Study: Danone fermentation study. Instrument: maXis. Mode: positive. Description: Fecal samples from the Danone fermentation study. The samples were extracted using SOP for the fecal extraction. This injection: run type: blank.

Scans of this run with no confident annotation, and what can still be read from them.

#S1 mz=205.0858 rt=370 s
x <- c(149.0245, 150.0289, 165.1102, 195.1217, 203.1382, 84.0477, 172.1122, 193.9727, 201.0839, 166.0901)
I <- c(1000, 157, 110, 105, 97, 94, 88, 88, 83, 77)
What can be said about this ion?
Likely formula C12H12O3 ([M+H]+, ion C12H13O3+).

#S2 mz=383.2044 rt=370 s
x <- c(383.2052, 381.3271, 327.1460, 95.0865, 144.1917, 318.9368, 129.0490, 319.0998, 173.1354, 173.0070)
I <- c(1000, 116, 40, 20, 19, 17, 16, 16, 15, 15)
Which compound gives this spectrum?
Best ion formula, uncertain: C18H32NaO7+.

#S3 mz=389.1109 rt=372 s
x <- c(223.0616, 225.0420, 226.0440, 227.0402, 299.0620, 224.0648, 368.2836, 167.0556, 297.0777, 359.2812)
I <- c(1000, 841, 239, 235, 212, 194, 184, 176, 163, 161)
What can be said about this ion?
Best ion formula, uncertain: C20H16F3N2O3+. Estimated probability 0.69.
Structure candidates for C20H17F3N2O4 [M+H-H2O]+, most likely first: floctafenine, O=C(OCC(O)CO)c1ccccc1Nc1ccnc2c(C(F)(F)F)cccc12: 0.30; something else: 0.70
Peaks: 297.0777: C17H12FNO3+•; 227.0402: C13H5F2N2+ loss of C7H11FO3; 225.0420: C13H7NO3+•; 223.0616: C14H9NO2+•

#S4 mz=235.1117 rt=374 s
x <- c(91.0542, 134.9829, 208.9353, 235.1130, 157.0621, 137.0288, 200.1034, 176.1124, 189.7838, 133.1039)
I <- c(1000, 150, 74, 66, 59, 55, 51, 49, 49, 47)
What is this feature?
Best ion formula, uncertain: C17H15O+. Estimated probability 0.69.
Structure candidates for C17H14O [M+H]+, most likely first: 2-phenylmethoxynaphthalene, c1ccc(COc2ccc3ccccc3c2)cc1: 0.26; something else: 0.74
Peaks: 235.1130: C17H15O+ precursor; 91.0542: C7H7+ loss of C10H8O

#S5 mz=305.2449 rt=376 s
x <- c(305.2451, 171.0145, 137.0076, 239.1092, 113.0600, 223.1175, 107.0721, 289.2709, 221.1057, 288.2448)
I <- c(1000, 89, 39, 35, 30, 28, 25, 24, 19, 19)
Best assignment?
The ion is C18H34NaO2+. This ion alone may not settle the call.

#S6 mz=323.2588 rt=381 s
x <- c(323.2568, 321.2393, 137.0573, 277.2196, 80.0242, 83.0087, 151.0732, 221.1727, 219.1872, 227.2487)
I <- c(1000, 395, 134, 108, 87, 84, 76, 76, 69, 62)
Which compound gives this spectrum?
Best ion formula, uncertain: C20H35O3+. A better scan would help confirm this.

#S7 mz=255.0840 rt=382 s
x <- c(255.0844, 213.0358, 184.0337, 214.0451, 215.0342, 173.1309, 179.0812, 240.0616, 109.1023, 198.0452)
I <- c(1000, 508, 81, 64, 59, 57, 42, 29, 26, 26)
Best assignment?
Likely 2-Isopropylthioxanthone, CC(C)c1ccc2sc3ccccc3c(=O)c2c1 or a close isomer (C16H14OS, [M+H]+). Estimated probability 0.75.
Structure candidates for C16H14OS [M+H]+, most likely first: 2-Isopropylthioxanthone, CC(C)c1ccc2sc3ccccc3c(=O)c2c1: 0.46; 4-propan-2-ylthioxanthen-9-one, CC(C)c1cccc2c(=O)c3ccccc3sc12: 0.07; 3-propan-2-ylthioxanthen-9-one, CC(C)c1ccc2c(=O)c3ccccc3sc2c1: 0.06; Isopropylthioxanthone, CC(C)c1cccc2sc3ccccc3c(=O)c12: 0.05; something else: 0.36
Peaks: 255.0844: C16H15OS+ precursor; 214.0451: C13H10OS+•; 213.0358: C13H9OS+ loss of C3H6; 184.0337: C12H8S+•

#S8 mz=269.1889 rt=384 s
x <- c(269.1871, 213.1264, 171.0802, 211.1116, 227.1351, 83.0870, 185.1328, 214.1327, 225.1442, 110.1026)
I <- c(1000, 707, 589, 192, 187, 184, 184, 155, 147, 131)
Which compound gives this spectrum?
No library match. Candidate ion formulas, none certain: C19H25O+ (score 0.15, explains 35%). Neutral losses: C4H8 to 213.1264.

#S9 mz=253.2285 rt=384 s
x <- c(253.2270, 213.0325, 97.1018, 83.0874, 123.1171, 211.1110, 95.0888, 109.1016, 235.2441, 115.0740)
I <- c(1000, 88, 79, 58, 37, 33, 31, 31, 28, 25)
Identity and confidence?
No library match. No confident formula. Fragments with one fitting formula: 123.1171 C9H15+, 109.1016 C8H13+, 97.1018 C7H13+.

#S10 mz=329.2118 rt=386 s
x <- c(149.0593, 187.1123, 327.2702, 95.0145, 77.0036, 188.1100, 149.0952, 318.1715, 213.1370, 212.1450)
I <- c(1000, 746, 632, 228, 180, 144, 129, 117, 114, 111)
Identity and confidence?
Best ion formula, uncertain: C21H29O3+. Estimated probability 0.63.
Peaks: 187.1123: C13H15O+ loss of C8H14O2; 149.0952: C10H13O+ loss of C11H16O2; 149.0593: C9H9O2+ loss of C12H20O

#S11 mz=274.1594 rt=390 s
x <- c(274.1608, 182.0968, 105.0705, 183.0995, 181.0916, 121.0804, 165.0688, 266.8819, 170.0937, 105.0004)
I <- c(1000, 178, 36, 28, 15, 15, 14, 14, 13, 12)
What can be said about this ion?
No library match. Candidate ion formulas, none certain: C20H20N+ (score 0.29, explains 28%).

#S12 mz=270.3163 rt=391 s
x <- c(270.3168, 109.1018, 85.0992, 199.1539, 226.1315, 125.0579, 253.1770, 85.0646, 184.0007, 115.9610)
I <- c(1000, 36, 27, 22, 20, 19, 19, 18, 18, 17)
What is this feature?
Best ion formula, uncertain: C18H40N+.

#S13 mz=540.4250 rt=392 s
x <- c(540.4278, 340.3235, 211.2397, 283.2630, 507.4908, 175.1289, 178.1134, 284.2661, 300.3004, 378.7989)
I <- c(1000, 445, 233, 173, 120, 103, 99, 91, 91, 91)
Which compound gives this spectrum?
Best ion formula, uncertain: C31H58NO6+.

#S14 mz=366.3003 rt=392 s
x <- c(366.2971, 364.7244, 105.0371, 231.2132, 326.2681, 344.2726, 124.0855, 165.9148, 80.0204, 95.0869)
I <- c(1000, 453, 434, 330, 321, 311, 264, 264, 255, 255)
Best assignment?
Best ion formula, uncertain: C22H40NO3+.

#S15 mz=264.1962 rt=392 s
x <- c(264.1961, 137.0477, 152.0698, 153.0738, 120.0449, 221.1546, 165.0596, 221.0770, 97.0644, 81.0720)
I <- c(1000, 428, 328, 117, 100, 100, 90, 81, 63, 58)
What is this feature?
Likely formula C16H25NO2 ([M+H]+, ion C16H26NO2+). Estimated probability 0.74.
Peaks: 264.1961: C16H26NO2+ precursor; 221.1546: C14H21O2+ loss of C2H5N; 152.0698: C8H10NO2+ loss of C8H16; 137.0477: C7H7NO2+•; 120.0449: C7H6NO+ loss of C9H20O; 97.0644: C6H9O+ loss of C10H17NO

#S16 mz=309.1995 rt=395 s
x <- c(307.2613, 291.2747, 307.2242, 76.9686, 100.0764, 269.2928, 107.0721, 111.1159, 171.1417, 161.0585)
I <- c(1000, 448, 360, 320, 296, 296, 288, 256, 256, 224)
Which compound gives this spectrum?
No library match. No confident formula. Fragments with one fitting formula: 111.1159 C8H15+, 100.0764 C5H10NO+.

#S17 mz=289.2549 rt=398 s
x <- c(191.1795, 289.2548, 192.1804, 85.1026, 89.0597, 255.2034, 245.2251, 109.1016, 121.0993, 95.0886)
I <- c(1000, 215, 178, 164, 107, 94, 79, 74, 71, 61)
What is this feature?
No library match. No confident formula. Fragments with one fitting formula: 109.1016 C8H13+, 89.0597 C4H9O2+.

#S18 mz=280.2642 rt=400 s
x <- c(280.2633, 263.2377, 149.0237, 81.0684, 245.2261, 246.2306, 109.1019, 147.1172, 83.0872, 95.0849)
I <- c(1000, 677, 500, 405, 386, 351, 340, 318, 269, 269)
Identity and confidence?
Tentatively the lipid FA 18:2 amide (C18H33NO, [M+H]+).

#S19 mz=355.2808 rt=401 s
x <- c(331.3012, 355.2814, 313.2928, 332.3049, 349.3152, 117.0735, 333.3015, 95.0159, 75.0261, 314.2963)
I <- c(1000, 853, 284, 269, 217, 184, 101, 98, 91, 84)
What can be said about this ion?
The ion is C19H40NaO4+. This ion alone may not settle the call. Much of the strong signal is not assigned to this ion.

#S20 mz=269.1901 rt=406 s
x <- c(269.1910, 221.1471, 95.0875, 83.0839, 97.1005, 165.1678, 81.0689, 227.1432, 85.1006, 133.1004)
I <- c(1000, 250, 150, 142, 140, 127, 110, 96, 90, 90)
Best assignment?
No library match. No confident formula. Neutral losses: C3H6 to 227.1432. Fragments with one fitting formula: 133.1004 C10H13+, 97.1005 C7H13+, 85.1006 C6H13+, 81.0689 C6H9+.

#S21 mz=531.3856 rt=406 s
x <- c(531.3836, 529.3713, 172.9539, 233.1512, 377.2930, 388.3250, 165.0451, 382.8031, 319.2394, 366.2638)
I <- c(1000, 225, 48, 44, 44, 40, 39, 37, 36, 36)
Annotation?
Best ion formula, uncertain: C27H56NaO8+. This ion alone may not settle the call.

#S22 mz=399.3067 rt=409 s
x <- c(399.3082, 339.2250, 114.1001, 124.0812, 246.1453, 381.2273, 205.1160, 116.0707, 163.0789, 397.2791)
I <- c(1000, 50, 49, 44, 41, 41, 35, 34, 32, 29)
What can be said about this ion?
Best ion formula, uncertain: C21H44NaO5+. This ion alone may not settle the call.

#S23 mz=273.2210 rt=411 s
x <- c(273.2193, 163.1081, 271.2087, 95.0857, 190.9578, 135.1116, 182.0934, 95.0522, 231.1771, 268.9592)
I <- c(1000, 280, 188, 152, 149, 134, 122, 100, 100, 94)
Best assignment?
Best ion formula, uncertain: C19H29O+.

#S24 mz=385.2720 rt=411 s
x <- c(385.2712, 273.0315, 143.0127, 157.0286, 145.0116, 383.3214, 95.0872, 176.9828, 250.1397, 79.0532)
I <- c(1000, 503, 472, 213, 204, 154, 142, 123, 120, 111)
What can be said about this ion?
Best ion formula, uncertain: C23H38NaO3+. This ion alone may not settle the call.

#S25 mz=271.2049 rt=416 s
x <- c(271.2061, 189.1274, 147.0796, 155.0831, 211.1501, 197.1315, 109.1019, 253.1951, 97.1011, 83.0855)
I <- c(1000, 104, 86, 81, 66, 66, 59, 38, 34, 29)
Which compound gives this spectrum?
Best ion formula, uncertain: C19H27O+.

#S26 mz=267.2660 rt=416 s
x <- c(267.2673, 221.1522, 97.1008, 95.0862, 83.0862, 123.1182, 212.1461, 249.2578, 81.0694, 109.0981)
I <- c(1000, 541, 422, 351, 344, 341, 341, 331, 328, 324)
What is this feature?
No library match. No confident formula. Fragments with one fitting formula: 97.1008 C7H13+, 81.0694 C6H9+.

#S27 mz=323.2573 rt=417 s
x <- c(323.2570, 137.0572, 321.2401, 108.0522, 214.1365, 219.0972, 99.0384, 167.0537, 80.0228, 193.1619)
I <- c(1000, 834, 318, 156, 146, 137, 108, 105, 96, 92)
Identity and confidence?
Best ion formula, uncertain: C20H35O3+. A better scan would help confirm this. Much of the strong signal is not assigned to this ion.

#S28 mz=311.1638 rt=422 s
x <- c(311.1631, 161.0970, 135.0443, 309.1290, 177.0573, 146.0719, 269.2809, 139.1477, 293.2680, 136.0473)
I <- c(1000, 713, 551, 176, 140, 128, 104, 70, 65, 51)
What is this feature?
The ion is C20H23O3+.

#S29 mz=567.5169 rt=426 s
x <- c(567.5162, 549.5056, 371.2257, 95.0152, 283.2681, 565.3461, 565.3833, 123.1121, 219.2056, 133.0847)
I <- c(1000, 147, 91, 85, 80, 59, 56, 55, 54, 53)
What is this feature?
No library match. No confident formula. Neutral losses: H2O to 549.5056.

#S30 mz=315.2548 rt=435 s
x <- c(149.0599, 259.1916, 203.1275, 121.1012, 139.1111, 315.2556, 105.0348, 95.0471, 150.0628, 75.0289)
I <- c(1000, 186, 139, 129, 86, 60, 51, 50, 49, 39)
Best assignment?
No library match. No confident formula. Neutral losses: C4H8 to 259.1916.

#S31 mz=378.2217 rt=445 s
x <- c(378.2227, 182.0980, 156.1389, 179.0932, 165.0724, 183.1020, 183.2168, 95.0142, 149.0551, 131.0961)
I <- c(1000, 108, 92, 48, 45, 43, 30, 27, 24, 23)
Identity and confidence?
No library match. No confident formula. Fragments with one fitting formula: 156.1389 C9H18NO+.

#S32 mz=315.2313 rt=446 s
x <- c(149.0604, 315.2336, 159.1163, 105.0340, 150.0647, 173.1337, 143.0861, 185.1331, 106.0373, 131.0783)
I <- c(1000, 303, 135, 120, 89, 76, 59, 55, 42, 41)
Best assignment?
Best ion formula, uncertain: C21H31O2+. Estimated probability 0.87.
Peaks: 315.2336: C21H31O2+ precursor; 185.1331: C14H17+ loss of C7H14O2; 159.1163: C12H15+ loss of C9H16O2; 149.0604: C9H9O2+ loss of C12H22; 143.0861: C11H11+ loss of C10H20O2; 105.0340: C7H5O+

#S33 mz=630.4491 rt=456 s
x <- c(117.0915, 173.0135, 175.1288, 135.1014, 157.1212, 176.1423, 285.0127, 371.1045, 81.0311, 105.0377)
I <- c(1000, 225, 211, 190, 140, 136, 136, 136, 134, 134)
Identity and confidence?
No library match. No confident formula. Fragments with one fitting formula: 135.1014 C6H15O3+, 117.0915 C6H13O2+.

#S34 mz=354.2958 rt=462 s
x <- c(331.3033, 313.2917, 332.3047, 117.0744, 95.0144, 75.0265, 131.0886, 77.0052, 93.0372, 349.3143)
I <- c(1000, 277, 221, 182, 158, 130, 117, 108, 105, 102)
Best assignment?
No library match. No confident formula.
